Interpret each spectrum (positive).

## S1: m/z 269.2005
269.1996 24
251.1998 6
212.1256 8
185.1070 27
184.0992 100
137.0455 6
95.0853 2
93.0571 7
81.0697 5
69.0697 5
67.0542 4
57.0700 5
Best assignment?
Likely 6PPD, CC(C)CC(C)Nc1ccc(Nc2ccccc2)cc1 (C18H24N2, [M+H]+). Class: Organonitrogen compounds. RT = 285 s.
Peak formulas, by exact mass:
  57.0700 C4H9+ (*CC(C)C)
  69.0697 C5H9+
  81.0697 C6H9+
  184.0992 C12H12N2+•
  185.1070 C12H13N2+ loss of C6H12
  269.1996 C18H25N2+ (precursor)
Possible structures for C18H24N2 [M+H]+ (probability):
  6PPD, CC(C)CC(C)Nc1ccc(Nc2ccccc2)cc1: 0.84
  none of these: 0.16

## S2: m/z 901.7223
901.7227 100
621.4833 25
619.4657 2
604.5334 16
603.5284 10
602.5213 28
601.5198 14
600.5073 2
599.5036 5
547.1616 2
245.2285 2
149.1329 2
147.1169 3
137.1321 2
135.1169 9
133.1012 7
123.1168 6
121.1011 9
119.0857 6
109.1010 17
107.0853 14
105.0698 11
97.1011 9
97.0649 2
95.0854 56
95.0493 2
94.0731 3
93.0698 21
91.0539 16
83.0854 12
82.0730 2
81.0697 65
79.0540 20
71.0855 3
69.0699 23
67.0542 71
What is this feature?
Ion formula probably C57H98NaO6+. RT = 287 s.
Peak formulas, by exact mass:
  67.0542 C5H7+
  69.0699 C5H9+
  71.0855 C5H11+
  79.0540 C6H7+
  81.0697 C6H9+
  83.0854 C6H11+
  91.0539 C7H7+
  93.0698 C7H9+
  95.0854 C7H11+
  97.1011 C7H13+
  105.0698 C8H9+
  107.0853 C8H11+
  109.1010 C8H13+
  119.0857 C9H11+
  121.1011 C9H13+
  123.1168 C9H15+
  133.1012 C10H13+
  135.1169 C10H15+
  147.1169 C11H15+
  599.5036 C39H67O4+
  601.5198 C39H69O4+
  621.4833 C39H66NaO4+
  901.7227 C57H98NaO6+ (precursor)

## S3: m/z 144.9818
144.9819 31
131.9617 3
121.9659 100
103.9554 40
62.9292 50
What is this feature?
Likely inorganic or metal-containing ion. RT = 288 s

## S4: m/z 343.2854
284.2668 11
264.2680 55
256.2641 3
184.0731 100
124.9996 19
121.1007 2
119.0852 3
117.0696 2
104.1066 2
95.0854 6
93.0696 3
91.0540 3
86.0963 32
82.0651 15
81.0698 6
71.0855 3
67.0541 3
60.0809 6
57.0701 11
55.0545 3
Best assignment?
By mass alone: 95.0854 C7H11+, 86.0963 C5H12N+, 82.0651 C5H8N+, 81.0698 C6H9+, 60.0809 C3H10N+, 57.0701 C4H9+. RT = 292 s

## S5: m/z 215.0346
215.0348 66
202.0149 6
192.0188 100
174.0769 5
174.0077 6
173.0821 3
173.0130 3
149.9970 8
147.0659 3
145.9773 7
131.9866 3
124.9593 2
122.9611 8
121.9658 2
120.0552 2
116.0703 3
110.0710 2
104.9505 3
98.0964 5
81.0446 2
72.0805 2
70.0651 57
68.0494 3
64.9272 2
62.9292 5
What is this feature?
Probably not a sample metabolite as such: iron adduct ion, FeC6H13N3O2+. RT = 293 s

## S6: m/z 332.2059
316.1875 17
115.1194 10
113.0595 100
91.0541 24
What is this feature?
Ion formula probably C16H30NO6+. This scan alone may not settle the call. RT = 295 s.
Peak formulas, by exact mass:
  91.0541 C7H7+
  113.0595 C6H9O2+

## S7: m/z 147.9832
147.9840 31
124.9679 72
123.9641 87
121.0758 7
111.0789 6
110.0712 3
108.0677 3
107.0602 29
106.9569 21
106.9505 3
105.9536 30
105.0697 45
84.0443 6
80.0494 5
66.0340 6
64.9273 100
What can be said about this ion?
Likely inorganic or metal-containing ion. RT = 296 s

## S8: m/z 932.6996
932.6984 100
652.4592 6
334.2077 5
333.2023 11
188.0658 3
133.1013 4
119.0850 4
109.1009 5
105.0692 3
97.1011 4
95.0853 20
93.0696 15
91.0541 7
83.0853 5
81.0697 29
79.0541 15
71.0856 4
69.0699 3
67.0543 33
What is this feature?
By mass alone: 133.1013 C10H13+, 119.0850 C9H11+, 109.1009 C8H13+, 105.0692 C8H9+, 97.1011 C7H13+, 95.0853 C7H11+, 93.0696 C7H9+, 91.0541 C7H7+, 83.0853 C6H11+, 81.0697 C6H9+, 79.0541 C6H7+, 71.0856 C5H11+, 69.0699 C5H9+, 67.0543 C5H7+. RT = 305 s

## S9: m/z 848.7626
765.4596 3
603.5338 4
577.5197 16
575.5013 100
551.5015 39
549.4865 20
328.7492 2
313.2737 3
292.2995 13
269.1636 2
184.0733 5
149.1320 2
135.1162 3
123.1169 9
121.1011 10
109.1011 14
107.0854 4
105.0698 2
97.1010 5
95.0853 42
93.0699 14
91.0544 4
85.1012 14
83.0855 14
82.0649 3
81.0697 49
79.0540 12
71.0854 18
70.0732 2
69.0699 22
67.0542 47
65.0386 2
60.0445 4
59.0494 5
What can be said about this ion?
By mass alone: 123.1169 C9H15+, 121.1011 C9H13+, 109.1011 C8H13+, 95.0853 C7H11+, 93.0699 C7H9+, 85.1012 C6H13+, 83.0855 C6H11+, 81.0697 C6H9+, 79.0540 C6H7+, 71.0854 C5H11+, 69.0699 C5H9+, 67.0542 C5H7+. RT = 305 s

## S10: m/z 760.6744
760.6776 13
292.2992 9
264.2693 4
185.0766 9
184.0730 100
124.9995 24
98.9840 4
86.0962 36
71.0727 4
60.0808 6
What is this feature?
By mass alone: 86.0962 C5H12N+, 60.0808 C3H10N+. RT = 312 s

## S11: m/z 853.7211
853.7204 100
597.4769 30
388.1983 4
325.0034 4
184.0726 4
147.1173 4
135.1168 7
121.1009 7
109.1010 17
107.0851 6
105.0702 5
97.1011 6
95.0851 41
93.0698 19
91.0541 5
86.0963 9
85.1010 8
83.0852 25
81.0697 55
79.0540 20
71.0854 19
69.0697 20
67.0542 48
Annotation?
By mass alone: 135.1168 C10H15+, 121.1009 C9H13+, 109.1010 C8H13+, 107.0851 C8H11+, 97.1011 C7H13+, 95.0851 C7H11+, 93.0698 C7H9+, 91.0541 C7H7+, 86.0963 C5H12N+, 85.1010 C6H13+, 83.0852 C6H11+, 81.0697 C6H9+, 79.0540 C6H7+, 71.0854 C5H11+, 69.0697 C5H9+, 67.0542 C5H7+. RT = 313 s

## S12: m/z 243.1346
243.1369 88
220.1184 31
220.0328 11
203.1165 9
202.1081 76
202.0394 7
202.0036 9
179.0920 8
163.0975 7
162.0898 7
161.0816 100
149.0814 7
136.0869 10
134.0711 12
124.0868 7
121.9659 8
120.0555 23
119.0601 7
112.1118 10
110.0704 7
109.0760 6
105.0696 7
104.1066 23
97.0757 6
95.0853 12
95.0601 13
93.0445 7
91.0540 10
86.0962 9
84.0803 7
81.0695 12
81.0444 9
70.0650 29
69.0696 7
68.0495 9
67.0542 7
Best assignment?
By mass alone: 163.0975 C8H11N4+, 161.0816 C8H9N4+, 149.0814 C7H9N4+, 136.0869 C7H10N3+, 134.0711 C7H8N3+, 124.0868 C6H10N3+, 120.0555 C6H6N3+, 112.1118 C7H14N+, 109.0760 C6H9N2+, 105.0696 C8H9+, 104.1066 C5H14NO+, 97.0757 C5H9N2+, 95.0853 C7H11+, 95.0601 C5H7N2+, 93.0445 C5H5N2+, 91.0540 C7H7+, 86.0962 C5H12N+, 84.0803 C5H10N+, 81.0695 C6H9+, 81.0444 C4H5N2+, 70.0650 C4H8N+, 69.0696 C5H9+, 68.0495 C4H6N+, 67.0542 C5H7+. RT = 314 s

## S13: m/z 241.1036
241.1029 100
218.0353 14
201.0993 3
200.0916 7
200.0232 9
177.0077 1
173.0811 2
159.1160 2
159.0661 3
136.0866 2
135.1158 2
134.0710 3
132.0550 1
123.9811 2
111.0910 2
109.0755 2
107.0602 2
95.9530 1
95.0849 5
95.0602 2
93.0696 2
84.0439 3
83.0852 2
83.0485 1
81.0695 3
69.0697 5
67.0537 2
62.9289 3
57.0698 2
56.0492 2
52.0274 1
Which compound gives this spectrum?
By mass alone: 132.0550 C7H6N3+, 111.0910 C6H11N2+, 109.0755 C6H9N2+, 95.0849 C7H11+, 84.0439 C4H6NO+, 83.0852 C6H11+, 83.0485 C5H7O+, 81.0695 C6H9+, 69.0697 C5H9+, 67.0537 C5H7+, 57.0698 C4H9+. RT = 316 s

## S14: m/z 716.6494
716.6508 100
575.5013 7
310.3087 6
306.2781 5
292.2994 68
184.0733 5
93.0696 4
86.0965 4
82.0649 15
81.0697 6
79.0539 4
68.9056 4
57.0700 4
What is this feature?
Likely the lipid Cer 44:1;O3 (C44H87NO4, [M+Na]+). This ion alone may not settle the call. RT = 316 s.
Peak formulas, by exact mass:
  57.0700 C4H9+
  79.0539 C6H7+
  81.0697 C6H9+
  82.0649 C5H8N+
  86.0965 C5H12N+
  93.0696 C7H9+
  292.2994 C20H38N+
  306.2781 C20H36NO+
  575.5013 C35H68NaO4+
  716.6508 C44H87NNaO4+ (precursor)

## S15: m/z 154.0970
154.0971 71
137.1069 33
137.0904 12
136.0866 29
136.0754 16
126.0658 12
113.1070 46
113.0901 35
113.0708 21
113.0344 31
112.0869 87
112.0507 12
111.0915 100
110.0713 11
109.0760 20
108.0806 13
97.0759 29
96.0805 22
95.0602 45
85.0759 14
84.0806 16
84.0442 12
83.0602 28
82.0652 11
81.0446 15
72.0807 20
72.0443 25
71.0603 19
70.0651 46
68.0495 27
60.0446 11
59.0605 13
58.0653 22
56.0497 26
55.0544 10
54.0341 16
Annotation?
Ion C7H12N3O+, likely [M+H]+ of C7H11N3O; structure open. RT = 318 s.
Peak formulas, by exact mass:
  54.0341 C3H4N+
  55.0544 C4H7+ loss of C3H5N3O
  56.0497 C3H6N+ loss of C4H6N2O
  58.0653 C3H8N+ loss of C4H4N2O
  59.0605 C2H7N2+ loss of C5H5NO
  60.0446 C2H6NO+ loss of C5H6N2
  68.0495 C4H6N+ loss of C3H6N2O
  70.0651 C4H8N+ loss of C3H4N2O
  71.0603 C3H7N2+ loss of C4H5NO
  72.0443 C3H6NO+ loss of C4H6N2
  72.0807 C4H10N+ loss of C3H2N2O
  81.0446 C4H5N2+ loss of C3H7NO
  82.0652 C5H8N+ loss of C2H4N2O
  83.0602 C4H7N2+ loss of C3H5NO
  84.0442 C4H6NO+ loss of C3H6N2
  84.0806 C5H10N+ loss of C2H2N2O
  85.0759 C4H9N2+ loss of C3H3NO
  95.0602 C5H7N2+ loss of C2H5NO
  96.0805 C6H10N+ loss of CH2N2O
  97.0759 C5H9N2+ loss of C2H3NO
  109.0760 C6H9N2+ loss of CH3NO
  110.0713 C5H8N3+ loss of C2H4O
  111.0915 C6H11N2+ loss of HNCO
  112.0507 C4H6N3O+ loss of C3H6
  112.0869 C5H10N3+ loss of C2H2O
  113.0708 C5H9N2O+ loss of C2H3N
  126.0658 C5H8N3O+ loss of C2H4
  136.0866 C7H10N3+ loss of H2O
  154.0971 C7H12N3O+ (precursor)
Possible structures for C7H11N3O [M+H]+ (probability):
  N-Acetylhistamine, CC(=O)NCCc1c[nH]cn1: 0.37
  none of these: 0.63

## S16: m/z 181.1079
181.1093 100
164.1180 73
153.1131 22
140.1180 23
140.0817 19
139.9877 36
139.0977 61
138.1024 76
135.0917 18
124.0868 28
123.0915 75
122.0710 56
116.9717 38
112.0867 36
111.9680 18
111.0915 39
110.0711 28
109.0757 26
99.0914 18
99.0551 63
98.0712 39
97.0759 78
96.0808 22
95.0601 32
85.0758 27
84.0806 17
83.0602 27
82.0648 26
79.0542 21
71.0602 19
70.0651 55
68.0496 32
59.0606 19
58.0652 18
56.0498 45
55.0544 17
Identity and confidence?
Ion C8H13N4O+, likely [M+H]+ of C8H12N4O; structure open. RT = 322 s.
Peak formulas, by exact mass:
  55.0544 C4H7+
  56.0498 C3H6N+
  58.0652 C3H8N+
  59.0606 C2H7N2+
  68.0496 C4H6N+
  70.0651 C4H8N+
  71.0602 C3H7N2+
  79.0542 C6H7+
  82.0648 C5H8N+ loss of C3H5N3O
  83.0602 C4H7N2+ loss of C4H6N2O
  84.0806 C5H10N+ loss of C3H3N3O
  85.0758 C4H9N2+ loss of C4H4N2O
  95.0601 C5H7N2+ loss of C3H6N2O
  96.0808 C6H10N+ loss of C2H3N3O
  97.0759 C5H9N2+ loss of C3H4N2O
  98.0712 C4H8N3+ loss of C4H5NO
  99.0551 C4H7N2O+ loss of C4H6N2
  99.0914 C5H11N2+ loss of C3H2N2O
  109.0757 C6H9N2+ loss of C2H4N2O
  110.0711 C5H8N3+ loss of C3H5NO
  111.0915 C6H11N2+ loss of C2H2N2O
  112.0867 C5H10N3+ loss of C3H3NO
  122.0710 C6H8N3+ loss of C2H5NO
  123.0915 C7H11N2+ loss of CH2N2O
  124.0868 C6H10N3+ loss of C2H3NO
  138.1024 C7H12N3+ loss of HNCO
  139.0977 C6H11N4+ loss of C2H2O
  140.0817 C6H10N3O+ loss of C2H3N
  153.1131 C7H13N4+ loss of CO
  181.1093 C8H13N4O+ (precursor)

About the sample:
Organism: Mus musculus
Instrument: Q Exactive
Study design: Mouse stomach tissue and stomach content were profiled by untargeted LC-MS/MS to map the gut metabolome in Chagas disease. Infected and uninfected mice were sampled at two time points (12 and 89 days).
Method: C8 reverse phase, positive ESI, Q Exactive Plus, ddMS2
Health: uninfected
Time: 12 days
Material: stomach tissue
Stomach position: right
Project: Mice GIMap Stomach Positive
Repository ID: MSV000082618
